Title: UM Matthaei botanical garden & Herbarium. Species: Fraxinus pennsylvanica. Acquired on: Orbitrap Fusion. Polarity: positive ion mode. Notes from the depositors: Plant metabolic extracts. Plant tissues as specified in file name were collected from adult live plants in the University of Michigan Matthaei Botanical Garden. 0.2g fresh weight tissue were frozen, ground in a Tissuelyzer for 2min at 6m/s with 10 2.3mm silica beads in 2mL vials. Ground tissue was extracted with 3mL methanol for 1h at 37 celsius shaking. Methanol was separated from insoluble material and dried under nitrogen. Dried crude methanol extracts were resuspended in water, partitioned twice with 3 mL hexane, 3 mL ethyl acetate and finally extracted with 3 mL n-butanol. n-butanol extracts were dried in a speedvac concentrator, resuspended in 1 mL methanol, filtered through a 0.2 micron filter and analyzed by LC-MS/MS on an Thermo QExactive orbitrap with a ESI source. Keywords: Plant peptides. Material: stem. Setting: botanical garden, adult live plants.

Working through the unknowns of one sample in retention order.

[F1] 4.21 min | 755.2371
593.1844 999 C26H34NaO14+ loss of C6H10O5
755.2342 747 precursor
561.1573 264 C25H30NaO13+ loss of C7H14O6
165.0543 222 C9H9O3+
542.3534 98
746.1749 89
334.7888 84
460.6722 77
435.2327 75
144.9087 74
Annotation: Ion formula probably C32H44NaO19+. Estimated probability 0.52.

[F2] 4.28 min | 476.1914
476.1909 999 precursor
324.1072 385 C15H18NO7+ loss of C9H12O2
121.0648 110 C8H9O+
338.1228 63 C16H20NO7+ loss of C8H10O2
356.1320 35
238.0703 35 C11H12NO5+
194.0810 33 C10H12NO3+
280.1172 25 C14H18NO5+ loss of C10H12O4
278.1024 25 C14H16NO5+ loss of C10H14O4
87.0445 24 C4H7O2+
Annotation: C24H30NO9+; most likely C24H29NO9 as [M+H]+. No structure assigned. This scan alone may not settle the call. Estimated probability 0.79.

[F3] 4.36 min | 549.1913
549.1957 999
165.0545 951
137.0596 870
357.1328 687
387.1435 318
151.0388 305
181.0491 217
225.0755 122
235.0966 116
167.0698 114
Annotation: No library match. No formula scored well.

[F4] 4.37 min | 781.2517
619.1985 999 C28H36NaO14+ loss of C6H10O5
781.2508 547 precursor
587.1725 203 C27H32NaO13+ loss of C7H14O6
409.1102 156 C17H22NaO10+
571.1642 42
377.0820 42
603.2021 36
265.0677 32
395.0941 27
215.0674 25
Annotation: Tentatively (not validated), CC=C1C(OC2OC(CO)C(O)C(O)C2O)OC=C(C(=O)OC)C1CC(=O)OCC1OC(Oc2c(OC)cc(C=CCO)cc2OC)C(O)C(O)C1O or a related isomer (C34H46O19, [M+Na]+). Estimated probability 0.52.
Candidates for C34H46O19 [M+Na]+, with the chance of each: (not validated), CC=C1C(OC2OC(CO)C(O)C(O)C2O)OC=C(C(=O)OC)C1CC(=O)OCC1OC(Oc2c(OC)cc(C=CCO)cc2OC)C(O)C(O)C1O, p=0.52 | other, p=0.48

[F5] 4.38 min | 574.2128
165.0544 999 C9H9O3+
225.0754 598 C11H13O5+
151.0388 444 C8H7O3+
193.0493 212 C10H9O4+
153.0544 169 C8H9O3+
243.0859 86 C11H15O6+
317.1017 81 C17H17O6+
211.0597 75 C10H11O5+
207.0649 74 C11H11O4+
123.0440 70 C7H7O2+
Annotation: Tentatively CC=C1C(OC2OC(CO)C(O)C(O)C2O)OC=C(C(=O)OC)C1CC(=O)OCC(O)c1ccc(O)c(O)c1 or a related isomer (C25H32O14, [M+NH4]+). Likely class: Prenol lipids. Estimated probability 0.52.
Candidates for C25H32O14 [M+NH4]+, with the chance of each: CC=C1C(OC2OC(CO)C(O)C(O)C2O)OC=C(C(=O)OC)C1CC(=O)OCC(O)c1ccc(O)c(O)c1, p=0.33 | other, p=0.67

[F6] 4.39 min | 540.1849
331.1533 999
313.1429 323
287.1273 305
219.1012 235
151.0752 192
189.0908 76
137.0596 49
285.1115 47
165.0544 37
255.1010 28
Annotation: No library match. Formula candidates: C28H30NO10+ (score 0.13, explains 97%).

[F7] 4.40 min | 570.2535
361.1640 999 C20H25O6+
167.0701 813 C9H11O3+
181.0857 313 C10H13O3+
189.0908 262 C12H13O2+
343.1534 261 C20H23O5+
317.1378 214 C18H21O5+
211.0962 140 C11H15O4+
219.1016 105 C13H15O3+
163.0752 100 C10H11O2+
285.1119 93 C17H17O4+
Annotation: Tentatively COc1cc(C2Oc3c(OC)cc(CCCO)cc3C2COC2OC(CO)C(O)C(O)C2O)cc(OC)c1O or a related isomer (C27H36O12, [M+NH4]+). Likely class: 2-arylbenzofuran flavonoids. Estimated probability 0.52.

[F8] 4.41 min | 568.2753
167.0701 999 C9H11O3+
341.1377 343
371.1483 236
175.0751 230 C11H11O2+
359.1480 186 C20H23O6+
191.0700 142 C11H11O3+
353.1375 138
187.0751 110 C12H11O2+
179.0700 102 C10H11O3+
309.1114 101 C19H17O4+
Annotation: Ion formula probably C28H42NO11+. Estimated probability 0.51.

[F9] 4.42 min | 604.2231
181.0493 999 C9H9O4+
223.0598 459 C11H11O5+
241.0702 381 C11H13O6+
209.0442 208 C10H9O5+
191.0337 174 C10H7O4+
167.0337 158 C8H7O4+
153.0544 105 C8H9O3+
135.0439 89 C8H7O2+
205.0493 76 C11H9O4+
123.0442 71 C7H7O2+
Annotation: Tentatively COC(=O)C1=COC(OC2OC(CO)C(O)C(O)C2O)C(=CCO)C1CC(=O)OCC(OC)c1ccc(O)c(O)c1 or a related isomer (C26H34O15, [M+NH4]+). Likely class: Prenol lipids. Estimated probability 0.50.
Candidates for C26H34O15 [M+NH4]+, with the chance of each: COC(=O)C1=COC(OC2OC(CO)C(O)C(O)C2O)C(=CCO)C1CC(=O)OCC(OC)c1ccc(O)c(O)c1, p=0.11 | other, p=0.89

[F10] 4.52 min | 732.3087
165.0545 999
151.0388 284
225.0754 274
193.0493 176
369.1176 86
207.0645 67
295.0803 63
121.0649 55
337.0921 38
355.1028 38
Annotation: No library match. Formula candidates: C33H50NO17+ (score 0.37, explains 90%). Fragments with one fitting formula: 121.0649 C8H9O+.

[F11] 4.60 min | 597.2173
233.0806 999 C13H13O4+
417.1538 732 C22H25O8+ loss of C6H12O6
263.0910 417 C14H15O5+
167.0702 286 C9H11O3+
181.0493 198 C9H9O4+
387.1429 83 C21H23O7+
399.1437 72 C22H23O7+ loss of C6H14O7
127.0390 64 C6H7O3+
221.0805 56 C12H13O4+
187.0753 47 C12H11O2+
Annotation: Tentatively COc1cc(C(=O)C2COC(c3cc(OC)c(OC4OC(CO)C(O)C(O)C4O)c(OC)c3)C2CO)cc(OC)c1O or a related isomer (C28H36O14, [M+H]+). Likely class: Lignan glycosides. Estimated probability 0.52.

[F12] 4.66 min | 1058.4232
175.0751 999 C11H11O2+
235.0962 721 C13H15O4+
137.0596 470 C8H9O2+
205.0857 456 C12H13O3+
341.1378 254 C20H21O5+
187.0752 212 C12H11O2+
323.1276 155 C20H19O4+
189.0909 89 C12H13O2+
291.1000 69
271.0963 69 C16H15O4+
Annotation: C52H68NO22+; most likely C26H32O11 as [2M+NH4]+. No structure assigned. This ion alone may not settle the call. Estimated probability 0.77.

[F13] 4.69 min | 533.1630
533.1616 999 precursor
167.0702 631 C9H11O3+
327.1198 378 C17H20NaO5+
175.0751 317 C11H11O2+
371.1093 317 C18H20NaO7+ loss of C6H10O5
353.0979 284
353.1378 266 C21H21O5+ loss of C3H9NaO7
341.1384 225 C20H21O5+ loss of C4H9NaO7
321.1116 153
193.0860 129 C11H13O3+
Annotation: Ion formula probably C24H30NaO12+. Estimated probability 0.80.

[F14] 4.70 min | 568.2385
205.0857 999 C12H13O3+
175.0752 681 C11H11O2+
235.0962 373 C13H15O4+
137.0596 365 C8H9O2+
265.1067 263 C14H17O5+
217.0857 239 C13H13O3+
371.1483 236 C21H23O6+ loss of C6H15NO6
167.0702 204 C9H11O3+
187.0751 182 C12H11O2+
173.0594 156 C11H9O2+
Annotation: Tentatively Isoeucommin A, COc1cc(C2OCC3C(c4cc(OC)c(O)c(OC)c4)OCC23)ccc1OC1OC(CO)C(O)C(O)C1O or a related isomer (C27H34O12, [M+NH4]+). Estimated probability 0.52.
Candidates for C27H34O12 [M+NH4]+, with the chance of each: Isoeucommin A, COc1cc(C2OCC3C(c4cc(OC)c(O)c(OC)c4)OCC23)ccc1OC1OC(CO)C(O)C(O)C1O, p=0.26 | Eucommin A, COc1cc(C2OCC3C(c4cc(OC)c(OC5OC(CO)C(O)C(O)C5O)c(OC)c4)OCC23)ccc1O, p=0.11 | other, p=0.63

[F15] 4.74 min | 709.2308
709.2303 999 precursor
547.1768 429 C25H32NaO12+ loss of C6H10O5
477.1353 334 C21H26NaO11+
515.1540 96
363.0877 46
445.1130 42 C22H21O10+
334.8153 33
694.3051 33
165.0547 33 C9H9O3+
398.2980 32
Annotation: Tentatively CC=C1C(OC2OC(CO)C(O)C(O)C2O)OC=C(C(=O)OC)C1CC(=O)OC1C(CO)OC(OCCc2ccc(O)cc2)C(O)C1O or a related isomer (C31H42O17, [M+Na]+). Estimated probability 0.50.

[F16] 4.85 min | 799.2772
799.2768 999 precursor
637.2230 215 C32H38NaO12+ loss of C6H10O5
602.1967 121
601.1865 79 C28H34NaO13+ loss of C10H14O4
440.1446 75
175.0363 57 C8H8NaO3+
670.3507 33
163.0394 30 C9H7O3+
670.4521 26
453.1506 25 C23H26NaO8+
Annotation: C38H48NaO17+; most likely C38H48O17 as [M+Na]+. No structure assigned. Likely class: Lignan glycosides. This scan alone may not settle the call. Estimated probability 0.92.

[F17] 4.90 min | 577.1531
577.1514 999 precursor
415.0997 986 C19H20NaO9+ loss of C6H10O5
383.0723 421 C18H16NaO8+ loss of C7H14O6
325.1039 354 C17H18NaO5+
399.1055 115 C19H20NaO8+ loss of C6H10O6
121.0648 67 C8H9O+
397.0876 45
559.0008 36
514.9337 34
438.7594 31
Annotation: Tentatively COC(=O)C1=COC(OC2OC(CO)C(O)C(O)C2O)C(=CC(=O)OCCc2ccc(O)cc2)C1CC(=O)O or a related isomer (C25H30O14, [M+Na]+). Likely class: Prenol lipids. Estimated probability 0.52.
Candidates for C25H30O14 [M+Na]+, with the chance of each: COC(=O)C1=COC(OC2OC(CO)C(O)C(O)C2O)C(=CC(=O)O)C1CC(=O)OCCc1ccc(O)cc1, p=0.30 | COC(=O)C1=COC(OC2OC(CO)C(O)C(O)C2O)C(=CC(=O)OCCc2ccc(O)cc2)C1CC(=O)O, p=0.13 | COC(=O)C1=COC(OC2OC(CO)C(O)C(O)C2O)C(=CC(=O)O)C1COC(=O)CCc1ccc(O)cc1, p=0.04 | other, p=0.53

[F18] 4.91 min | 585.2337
359.1483 999 C20H23O6+
327.1222 368 C19H19O5+
151.0387 129 C8H7O3+
153.0546 109 C8H9O3+
299.1260 52
371.1491 52 C21H23O6+
313.1060 45 C18H17O5+
341.1366 44
331.1539 27
253.0863 24
Annotation: C31H37O11+; most likely C31H36O11 as [M+H]+. No structure assigned. Estimated probability 0.77.

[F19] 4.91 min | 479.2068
137.0596 999 C8H9O2+
195.1014 650 C11H15O3+
151.0752 569 C9H11O2+
297.1112 306 C18H17O4+ loss of C10H14O3
265.0858 291 C17H13O3+
189.0908 219 C12H13O2+
311.1266 199 C19H19O4+ loss of C9H12O3
285.1117 157 C17H17O4+ loss of C11H14O3
317.1390 148 C18H21O5+ loss of C10H10O2
161.0593 143 C10H9O2+
Annotation: Ion formula probably C28H31O7+. Estimated probability 0.81.

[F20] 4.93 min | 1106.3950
165.0545 999 C9H9O3+
137.0595 242 C8H9O2+
493.1479 130 C27H25O9+
225.0755 126 C11H13O5+
151.0387 124 C8H7O3+
183.0651 100 C9H11O4+
511.1605 88 C27H27O10+
193.0492 87 C10H9O4+
329.1008 85 C18H17O6+
535.1605 68
Annotation: Tentatively CC=C1C(OC2OC(CO)C(O)C(O)C2O)OC=C(C(=O)OC)C1CC(=O)OCCc1ccc(OOC2OC(COC(=O)CC3C(C(=O)OC)=COC(OC4OC(CO)C(O)C(O)C4O)C3=CC)C(O)C(O)C2O)cc1 or a related isomer (C48H64O28, [M+NH4]+). Likely class: Saccharolipids. Estimated probability 0.51.
Candidates for C48H64O28 [M+NH4]+, with the chance of each: CC=C1C(OC2OC(CO)C(O)C(O)C2O)OC=C(C(=O)OC)C1CC(=O)OCCc1ccc(OOC2OC(COC(=O)CC3C(C(=O)OC)=COC(OC4OC(CO)C(O)C(O)C4O)C3=CC)C(O)C(O)C2O)cc1, p=0.30 | other, p=0.70

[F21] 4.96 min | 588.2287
165.0545 999 C9H9O3+
225.0754 664 C11H13O5+
151.0388 415 C8H7O3+
193.0493 210 C10H9O4+
153.0544 140 C8H9O3+
243.0859 103 C11H15O6+
317.1014 81 C17H17O6+
183.0650 76 C9H11O4+
207.0649 74 C11H11O4+
211.0598 73 C10H11O5+
Annotation: Tentatively 2''-Methoxy-(S)-oleuropein, CC=C1C(OC2OC(CO)C(O)C(O)C2O)OC=C(C(=O)OC)C1CC(=O)OCC(OC)c1ccc(O)c(O)c1 or a related isomer (C26H34O14, [M+NH4]+). Likely class: Prenol lipids. Estimated probability 0.52.
Candidates for C26H34O14 [M+NH4]+, with the chance of each: 2''-Methoxy-(S)-oleuropein, CC=C1C(OC2OC(CO)C(O)C(O)C2O)OC=C(C(=O)OC)C1CC(=O)OCC(OC)c1ccc(O)c(O)c1, p=0.41 | other, p=0.59

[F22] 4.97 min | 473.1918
130.0498 999 C5H8NO3+
293.1126 582 C14H17N2O5+ loss of C10H12O3
164.0704 165 C9H10NO2+
399.1543 113 C21H23N2O6+ loss of C3H6O2
121.0649 58 C8H9O+
270.1120 38
Annotation: C24H29N2O8+; most likely C24H28N2O8 as [M+H]+. No structure assigned. This scan alone may not settle the call. Estimated probability 0.86.
Candidates for C24H28N2O8 [M+H]+, with the chance of each: COc1cc(C=CC(=O)NC(CCC(=O)NCCc2ccc(O)c(OC)c2)C(=O)O)ccc1O (in silico), p=0.12 | other, p=0.88

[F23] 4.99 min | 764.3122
191.0700 999 C11H11O3+
387.1431 631 C21H23O7+
151.0388 490 C8H7O3+
263.0909 243 C14H15O5+
355.1164 160 C20H19O6+
137.0595 155 C8H9O2+
181.0492 121 C9H9O4+
167.0700 97 C9H11O3+
369.1324 78 C21H21O6+
327.1219 69 C19H19O5+
Annotation: Tentatively COc1cc(C2OC(c3cc(OC)c(OC(CO)C(O)c4ccc(OC5OC(CO)C(O)C(O)C5O)c(OC)c4)c(OC)c3)C3COCC23)ccc1O or a related isomer (C37H46O16, [M+NH4]+). Estimated probability 0.52.

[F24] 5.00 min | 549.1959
337.1065 999 C20H17O5+
167.0701 818 C9H11O3+
369.1325 787 C21H21O6+ loss of C6H12O6
351.1221 763 C21H19O5+ loss of C6H14O7
549.1930 759 precursor
357.1329 739 C20H21O6+ loss of C7H12O6
339.1225 581 C20H19O5+
191.0702 572 C11H11O3+
319.0964 402
217.0856 378 C13H13O3+
Annotation: Tentatively COc1cc(C2Oc3c(OC)cc(C=CC=O)cc3C2COC2OC(CO)C(O)C(O)C2O)cc(OC)c1O or a related isomer (C27H32O12, [M+H]+). Estimated probability 0.51.
Candidates for C27H32O12 [M+H]+, with the chance of each: COc1cc(C2Oc3c(OC)cc(C=CC=O)cc3C2COC2OC(CO)C(O)C(O)C2O)cc(OC)c1O, p=0.27 | other, p=0.73

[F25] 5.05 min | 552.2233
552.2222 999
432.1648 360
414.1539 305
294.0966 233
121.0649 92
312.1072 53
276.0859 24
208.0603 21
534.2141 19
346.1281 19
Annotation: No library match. Formula candidates: C30H34NO9+ (score 0.85, explains 94%). Under C30H34NO9+: fragment formulas: 432.1648 C22H26NO8+, 414.1539 C22H24NO7+, 346.1281 C18H20NO6+, 312.1072 C14H18NO7+, 294.0966 C14H16NO6+, 276.0859 C14H14NO5+, 208.0603 C10H10NO4+, 121.0649 C8H9O+.

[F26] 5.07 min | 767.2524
767.2503 999 precursor
605.1990 331 C31H34NaO11+ loss of C6H10O5
351.1033 152
365.1207 108 C16H22NaO8+
408.1169 106 C21H21NaO7+•
219.0622 59 C10H12NaO4+
165.0549 53 C9H9O3+
381.1171 44 C18H21O9+
175.0366 40 C8H8NaO3+
363.1027 38
Annotation: C37H44NaO16+; most likely C37H44O16 as [M+Na]+. No structure assigned. Likely class: 2-arylbenzofuran flavonoids. This scan alone may not settle the call. Estimated probability 0.85.

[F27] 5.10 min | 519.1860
332.1488 999
321.1118 639 C20H17O4+ loss of C6H14O7
307.0959 557 C19H15O4+
327.1221 532 C19H19O5+ loss of C7H12O6
339.1221 520 C20H19O5+ loss of C6H12O6
137.0595 464 C8H9O2+
188.0705 358
289.0850 241
357.1326 215 C20H21O6+ loss of C6H10O5
309.1118 167 C19H17O4+
Annotation: Composition C26H31O11+; not identified further. Estimated probability 0.98.

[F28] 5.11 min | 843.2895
843.2877 999 precursor
681.2350 845 C30H42NaO16+ loss of C6H10O5
519.1838 273 C24H32NaO11+
649.2081 157 C29H38NaO15+ loss of C7H14O6
457.1837 100
334.9119 43
670.4189 41
477.3552 36
334.8796 36
136.0747 33
Annotation: Ion formula probably C36H52NaO21+. Likely class: Lignan glycosides. Estimated probability 0.84.

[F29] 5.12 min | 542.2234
165.0544 999 C9H9O3+
151.0388 274 C8H7O3+
193.0493 165 C10H9O4+
121.0648 97 C8H9O+
225.0754 90 C11H13O5+
271.0962 53 C16H15O4+
207.0649 27
331.1171 23
95.0495 22
Annotation: Tentatively Ligstroside, CC=C1C(OC2OC(CO)C(O)C(O)C2O)OC=C(C(=O)OC)C1CC(=O)OCCc1ccc(O)cc1 or a related isomer (C25H32O12, [M+NH4]+). Likely class: Prenol lipids. Estimated probability 0.52.
Candidates for C25H32O12 [M+NH4]+, with the chance of each: Ligstroside, CC=C1C(OC2OC(CO)C(O)C(O)C2O)OC=C(C(=O)OC)C1CC(=O)OCCc1ccc(O)cc1, p=0.24 | CC=C1C(OC2OC(CO)C(O)C(O)C2O)OC=C(C(=O)OC)C1CC(=O)Oc1ccc(CCO)cc1, p=0.09 | other, p=0.67

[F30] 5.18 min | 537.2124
463.1745 999 C27H27O7+ loss of C3H6O2
165.0544 990 C9H9O3+
139.0388 632 C7H7O3+
207.0649 509 C11H11O4+
495.2009 307 C28H31O8+ loss of C2H2O
137.0595 241 C8H9O2+
505.1847 233 C29H29O8+ loss of CH4O
537.2067 208 precursor
151.0750 182 C9H11O2+
175.0394 138 C10H7O3+
Annotation: Ion formula probably C30H33O9+. Estimated probability 0.78.
